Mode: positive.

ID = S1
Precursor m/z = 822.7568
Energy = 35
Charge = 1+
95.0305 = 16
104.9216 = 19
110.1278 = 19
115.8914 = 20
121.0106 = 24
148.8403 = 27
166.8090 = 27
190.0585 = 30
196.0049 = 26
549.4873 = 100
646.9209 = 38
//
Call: Ion C51H100NO6+, likely [M+NH4]+ of C51H96O6; structure open. Much of the strong signal is not assigned to this ion. The spectrum may be mixed. RT 13.4 min.

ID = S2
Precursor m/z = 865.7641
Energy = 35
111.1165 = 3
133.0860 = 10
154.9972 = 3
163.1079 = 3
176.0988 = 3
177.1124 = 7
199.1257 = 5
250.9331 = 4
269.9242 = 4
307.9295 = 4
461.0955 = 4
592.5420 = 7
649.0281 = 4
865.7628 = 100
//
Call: Ion formula C55H102NaO5+; adduct and structure open. This ion alone may not settle the call. The spectrum may be mixed. RT 13.6 min.

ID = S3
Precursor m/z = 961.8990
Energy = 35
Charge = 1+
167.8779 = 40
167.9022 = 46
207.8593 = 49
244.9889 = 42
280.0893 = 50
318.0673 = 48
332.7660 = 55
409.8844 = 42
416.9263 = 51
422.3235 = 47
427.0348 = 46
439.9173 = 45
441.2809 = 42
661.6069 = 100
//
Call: Ion formula probably C61H118NO6+. The selected precursor is its M+1 isotope peak. RT 13.8 min.

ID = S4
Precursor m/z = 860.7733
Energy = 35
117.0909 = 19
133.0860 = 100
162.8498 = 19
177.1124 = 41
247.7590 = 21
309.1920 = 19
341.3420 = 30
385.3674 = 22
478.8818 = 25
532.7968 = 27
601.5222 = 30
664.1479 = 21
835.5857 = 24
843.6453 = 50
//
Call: Ion C54H102NO6+, likely [M+NH4]+ of C54H98O6; structure open. RT 13.9 min.

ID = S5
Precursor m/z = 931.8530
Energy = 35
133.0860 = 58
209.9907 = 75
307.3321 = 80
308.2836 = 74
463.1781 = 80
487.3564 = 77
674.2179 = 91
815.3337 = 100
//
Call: Ion formula probably C59H112NO6+. The selected precursor is its M+1 isotope peak. The spectrum may be mixed. RT 13.9 min.

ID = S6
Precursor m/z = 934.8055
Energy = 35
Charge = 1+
95.0855 = 59 [C7H11+]
109.1012 = 33 [C8H13+]
121.1013 = 41 [C9H13+]
135.1170 = 30 [C10H15+]
261.2217 = 31 [C18H29O+]
277.2167 = 43 [C18H29O2+]
339.2909 = 31 [C21H39O3+]
577.5193 = 34 [C37H69O4+]
601.5188 = 89 [C39H69O4+]
603.5356 = 100 [C39H71O4+]
604.5410 = 36
605.5481 = 79
615.4988 = 60
617.5117 = 93
//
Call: Ion formula probably C57H108NO8+. The spectrum may be mixed. RT 14.0 min.

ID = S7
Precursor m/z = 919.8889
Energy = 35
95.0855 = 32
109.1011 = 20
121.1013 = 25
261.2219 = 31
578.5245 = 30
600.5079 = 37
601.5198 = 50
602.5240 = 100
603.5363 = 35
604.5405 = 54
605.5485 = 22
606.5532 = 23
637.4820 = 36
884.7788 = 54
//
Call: Ion formula probably C59H116NO5+. The selected precursor is its M+1 isotope peak. RT 14.1 min.

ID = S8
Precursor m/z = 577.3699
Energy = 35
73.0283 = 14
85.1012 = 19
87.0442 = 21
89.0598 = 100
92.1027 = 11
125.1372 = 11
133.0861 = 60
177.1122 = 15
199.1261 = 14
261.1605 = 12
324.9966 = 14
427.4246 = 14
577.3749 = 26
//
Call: By mass alone: 89.0598 C4H9O2+, 87.0442 C4H7O2+, 85.1012 C6H13+, 73.0283 C3H5O2+. Possible markers: 89.0598 (polyethylene glycol unit). Candidate ion formulas, none certain: C28H53N2O10+ 0.35. RT 14.2 min.

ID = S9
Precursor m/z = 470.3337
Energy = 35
71.0856 = 33 [C5H11+]
87.0442 = 26 [C4H7O2+]
89.0597 = 100 [C4H9O2+]
123.8604 = 14
130.8684 = 14
133.0862 = 72
152.9978 = 13
175.1329 = 13 [C9H19O3+]
177.1119 = 24 [C8H17O4+]
210.8547 = 14
284.1788 = 24
285.1801 = 25
//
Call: Ion formula probably C22H48NO9+. Confidence 0.60. The spectrum may be mixed. RT 14.2 min.
Structure candidates for C22H44O9 [M+NH4]+, most likely first: CCCCCCOCCOCCOCCOCCOCCOCCOCCOC(C)=O (0.13) | CCCCCCOCCOCCOCCOCCOCCOCCOCCC(=O)OC (0.07) | something else (0.80)

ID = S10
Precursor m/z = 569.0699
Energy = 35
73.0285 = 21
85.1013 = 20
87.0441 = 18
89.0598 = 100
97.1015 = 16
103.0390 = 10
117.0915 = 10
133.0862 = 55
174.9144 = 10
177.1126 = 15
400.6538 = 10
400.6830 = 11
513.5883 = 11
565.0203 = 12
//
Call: Candidate ion formulas, none certain: C28H18NaO12+ 0.62; C24H22ClO14+ 0.10. The first would be C28H18O12 as [M+Na]+. Under C28H18NaO12+: main product ions: 103.0390 C4H7O3+, 87.0441 C4H7O2+, 73.0285 C3H5O2+. The spectrum may be mixed. RT 14.2 min.

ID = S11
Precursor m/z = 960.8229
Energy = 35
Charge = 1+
109.1013 = 15 [C8H13+]
121.1013 = 15 [C9H13+]
135.1170 = 14 [C10H15+]
265.2536 = 12 [C18H33O+]
277.2162 = 15 [C18H29O2+]
339.2914 = 12 [C24H37N+•]
577.5193 = 22 [C37H69O4+]
599.5056 = 14 [C39H67O4+]
603.5359 = 87 [C39H71O4+]
605.5511 = 14 [C39H73O4+]
615.5001 = 51 [C39H67O5+]
659.5977 = 14 [C43H79O4+]
661.6147 = 100 [C43H81O4+]
687.6320 = 18
//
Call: Ion formula probably C59H110NO8+. RT 14.3 min.

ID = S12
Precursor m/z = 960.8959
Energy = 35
105.0700 = 24 [C8H9+]
109.1012 = 36 [C8H13+]
121.1013 = 42 [C9H13+]
135.1169 = 33 [C10H15+]
277.2169 = 42 [C18H29O2+]
339.2908 = 35 [C21H39O3+]
575.5048 = 40 [C37H67O4+]
599.5048 = 47
601.5203 = 49
603.5360 = 100 [C39H71O4+]
615.4991 = 98
627.5344 = 24
631.5673 = 58 [C41H75O4+]
643.5313 = 57
//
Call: Ion formula probably C61H118NO6+. RT 14.3 min.

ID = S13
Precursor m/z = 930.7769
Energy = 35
95.0855 = 32 [C7H11+]
109.1012 = 16 [C8H13+]
121.1012 = 16 [C9H13+]
261.2216 = 17 [C18H29O+]
277.2167 = 38 [C18H29O2+]
339.2907 = 17 [C21H39O3+]
597.4894 = 32 [C39H65O4+]
599.5052 = 31 [C39H67O4+]
601.5206 = 100 [C39H69O4+]
603.5356 = 28 [C39H71O4+]
613.4841 = 57 [C39H65O5+]
615.4998 = 52 [C39H67O5+]
631.4944 = 20 [C39H67O6+]
879.7444 = 42
//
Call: Ion formula probably C57H104NO8+. RT 14.3 min.

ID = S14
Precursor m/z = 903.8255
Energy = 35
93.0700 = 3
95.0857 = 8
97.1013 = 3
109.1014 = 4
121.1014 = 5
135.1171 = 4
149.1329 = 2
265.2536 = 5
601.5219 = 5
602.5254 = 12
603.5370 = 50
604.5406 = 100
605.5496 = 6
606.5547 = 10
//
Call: Ion formula probably C57H108NO6+. RT 14.3 min.

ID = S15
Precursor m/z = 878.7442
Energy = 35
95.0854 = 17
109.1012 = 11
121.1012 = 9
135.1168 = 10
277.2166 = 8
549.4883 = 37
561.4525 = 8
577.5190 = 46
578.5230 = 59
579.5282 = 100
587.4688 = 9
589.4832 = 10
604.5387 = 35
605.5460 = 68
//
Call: By mass alone: 135.1168 C10H15+, 121.1012 C9H13+, 109.1012 C8H13+, 95.0854 C7H11+. The spectrum may be mixed. RT 14.3 min.

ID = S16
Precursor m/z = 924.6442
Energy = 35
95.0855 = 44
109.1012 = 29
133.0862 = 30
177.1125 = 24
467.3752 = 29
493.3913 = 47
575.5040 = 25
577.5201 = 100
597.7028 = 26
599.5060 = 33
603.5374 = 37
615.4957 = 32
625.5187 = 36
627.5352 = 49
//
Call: By mass alone: 109.1012 C8H13+, 95.0855 C7H11+. The spectrum may be mixed. RT 14.3 min.

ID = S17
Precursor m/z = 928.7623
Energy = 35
95.0855 = 50 [C7H11+]
109.1012 = 28 [C8H13+]
277.2166 = 35 [C18H29O2+]
597.4892 = 40
599.5050 = 100 [C39H67O4+]
601.5204 = 92 [C39H69O4+]
603.5359 = 31 [C39H71O4+]
611.4678 = 40
613.4839 = 87
615.5002 = 32 [C39H67O5+]
629.4792 = 45
629.5510 = 75 [C41H73O4+]
631.5665 = 35
877.7289 = 40
//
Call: Ion formula probably C55H103NNaO8+. This ion alone may not settle the call. Confidence 0.81. The spectrum may be mixed. RT 14.3 min.

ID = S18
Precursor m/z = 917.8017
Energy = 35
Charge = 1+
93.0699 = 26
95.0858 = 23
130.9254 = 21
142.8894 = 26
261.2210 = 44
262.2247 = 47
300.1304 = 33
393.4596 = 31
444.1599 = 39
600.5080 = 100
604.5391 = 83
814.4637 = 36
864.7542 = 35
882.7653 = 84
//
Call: Ion formula probably C57H106NO7+. The selected precursor is its M+1 isotope peak. RT 14.4 min.

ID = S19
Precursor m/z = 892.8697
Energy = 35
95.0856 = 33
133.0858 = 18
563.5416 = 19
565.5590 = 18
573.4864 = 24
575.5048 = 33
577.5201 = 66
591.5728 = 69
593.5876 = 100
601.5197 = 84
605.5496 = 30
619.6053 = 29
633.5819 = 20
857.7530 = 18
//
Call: Ion formula probably C57H114NO5+. RT 14.6 min.

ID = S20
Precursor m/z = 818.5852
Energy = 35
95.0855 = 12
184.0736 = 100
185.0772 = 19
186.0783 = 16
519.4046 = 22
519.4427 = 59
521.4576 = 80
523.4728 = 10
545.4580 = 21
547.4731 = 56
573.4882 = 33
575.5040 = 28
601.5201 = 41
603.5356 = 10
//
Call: By mass alone: 95.0855 C7H11+. RT 14.6 min.

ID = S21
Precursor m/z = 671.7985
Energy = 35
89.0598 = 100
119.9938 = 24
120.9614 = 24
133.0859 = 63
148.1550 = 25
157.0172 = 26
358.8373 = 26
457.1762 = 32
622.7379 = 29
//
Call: By mass alone: 89.0598 C4H9O2+. Possible markers: 89.0598 (polyethylene glycol unit). RT 14.6 min.

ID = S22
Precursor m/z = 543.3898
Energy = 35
89.0599 = 100
102.1080 = 41
105.0700 = 59 [C8H9+]
115.9283 = 40
133.0861 = 53
352.2261 = 46
405.4495 = 42
//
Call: Ion formula probably C30H55O8+. Confidence 0.50. RT 14.8 min.
Structure candidates for C30H54O8 [M+H]+, most likely first: CCCCCCCCCCCCC(O)(COCCOCCOCCOCCOCCO)Oc1ccccc1 (0.16) | something else (0.84)

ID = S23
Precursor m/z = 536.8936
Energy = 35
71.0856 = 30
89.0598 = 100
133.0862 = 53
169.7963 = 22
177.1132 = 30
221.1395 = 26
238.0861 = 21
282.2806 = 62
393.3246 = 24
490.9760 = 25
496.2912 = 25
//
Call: By mass alone: 89.0598 C4H9O2+, 71.0856 C5H11+. Possible markers: 89.0598 (polyethylene glycol unit). RT 14.8 min.

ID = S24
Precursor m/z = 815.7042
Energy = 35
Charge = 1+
125.0000 = 6 [C2H6O4P+]
184.0738 = 100 [C5H15NO4P+]
815.7048 = 4 [C47H96N2O6P+ precursor]
//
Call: Likely the lipid SM 42:1;O2 (C47H95N2O6P, [M+H]+). Confidence 0.81. RT 14.9 min.

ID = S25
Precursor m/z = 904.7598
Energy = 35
95.0855 = 21 [C7H11+]
121.1012 = 19 [C9H13+]
133.0859 = 31
135.1168 = 14 [C10H15+]
177.1123 = 16
277.2167 = 18 [C18H29O2+]
575.5045 = 53 [C37H67O4+]
587.4688 = 14 [C37H63O5+]
589.4839 = 15 [C37H65O5+]
603.5350 = 50 [C39H71O4+]
604.5391 = 46
605.5471 = 100
613.4839 = 23
853.7285 = 17
//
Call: Ion formula probably C55H102NO8+. Confidence 0.56. The spectrum may be mixed. RT 15.0 min.

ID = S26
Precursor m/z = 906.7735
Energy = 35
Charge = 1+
93.0699 = 25 [C7H9+]
95.0855 = 45 [C7H11+]
109.1013 = 18 [C8H13+]
261.2226 = 25
277.2170 = 30 [C18H29O2+]
573.4894 = 28 [C37H65O4+]
575.5043 = 32 [C37H67O4+]
577.5184 = 88 [C37H69O4+]
589.4857 = 57
591.4996 = 18 [C37H67O5+]
599.5048 = 21
615.4974 = 64
639.2543 = 17
906.7628 = 100
//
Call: Ion formula probably C55H104NO8+. RT 15.0 min.

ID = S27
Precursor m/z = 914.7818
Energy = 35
93.0700 = 26 [C7H9+]
95.0855 = 41 [C7H11+]
121.1012 = 20 [C9H13+]
135.1171 = 20 [C10H15+]
159.1176 = 20 [C12H15+]
179.1436 = 30 [C12H19O+]
261.2222 = 44 [C18H29O+]
277.2163 = 32 [C18H29O2+]
597.4897 = 66 [C39H65O4+]
599.5053 = 69 [C39H67O4+]
601.5201 = 72 [C39H69O4+]
603.5353 = 26 [C39H71O4+]
615.4997 = 87 [C39H67O5+]
879.7442 = 100 [C57H99O6+]
//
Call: Ion formula probably C57H104NO7+. RT 15.0 min.

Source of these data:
Source: Homo sapiens
Acquired on: Obitrap ID-X Tribrid
Study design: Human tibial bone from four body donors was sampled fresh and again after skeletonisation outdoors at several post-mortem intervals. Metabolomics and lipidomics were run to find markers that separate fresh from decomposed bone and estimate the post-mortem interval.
Sample metadata: method: reversed-phase C18, positive ESI, lipidomics; clinical group: deceased body donor; material: tibial bone; time: 2-10 days (fresh, pre-placement); decomposition stage: Fresh
Data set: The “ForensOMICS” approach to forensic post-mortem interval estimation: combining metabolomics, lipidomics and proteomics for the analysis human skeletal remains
